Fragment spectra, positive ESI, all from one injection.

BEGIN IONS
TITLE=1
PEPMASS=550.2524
61.9249 4
105.0003 4
178.2254 6
239.1034 11 C11H15N2O4+
320.8644 5
326.1353 27 C14H20N3O6+
354.4382 4
373.9468 3
431.0936 4
447.2257 17
457.2084 25 C23H29N4O6+ loss of C2H7NO3
463.7605 4
475.2195 100 C23H31N4O7+ loss of C2H5NO2
550.2520 81 C25H36N5O9+ precursor
END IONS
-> Likely formula C25H35N5O9 ([M+H]+, ion C25H36N5O9+). Likely class: Polypeptides. This scan alone may not settle the call. Collision energy 10.
Possible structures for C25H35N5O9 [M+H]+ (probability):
- CC(C)CC(NC(=O)C1CCC(=O)N1)C(=O)NC(CO)C(=O)NC(Cc1ccc(O)cc1)C(=O)NCC(=O)O (in silico): 0.11
- CCC(C)C(NC(=O)C1CCC(=O)N1)C(=O)NC(CO)C(=O)NC(Cc1ccc(O)cc1)C(=O)NCC(=O)O (in silico): 0.04
- none of these: 0.85

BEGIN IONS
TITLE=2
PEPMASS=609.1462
70.9068 2
185.0737 1
271.0617 2
306.1968 2
322.2702 2
332.3134 2
355.0970 2
403.4363 2
415.4024 2
447.0935 43 C21H19O11+
465.2944 2
526.5679 2
533.9990 2
609.1462 100 C27H29O16+ precursor
END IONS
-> Tentative composition C27H29O16+. Collision energy 10.

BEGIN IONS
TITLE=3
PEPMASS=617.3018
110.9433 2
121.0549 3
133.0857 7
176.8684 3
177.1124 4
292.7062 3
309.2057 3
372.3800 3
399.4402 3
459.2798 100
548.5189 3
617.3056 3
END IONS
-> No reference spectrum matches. Formula candidates: C26H49O16+ (score 0.68, explains 56%). The first would be C26H48O16 as [M+H]+. Assuming C26H49O16+: fragments: 459.2798 C20H43O11+, 177.1124 C8H17O4+, 133.0857 C6H13O3+. Collision energy 10.

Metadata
Species named by the depositors: Homo sapiens
Study: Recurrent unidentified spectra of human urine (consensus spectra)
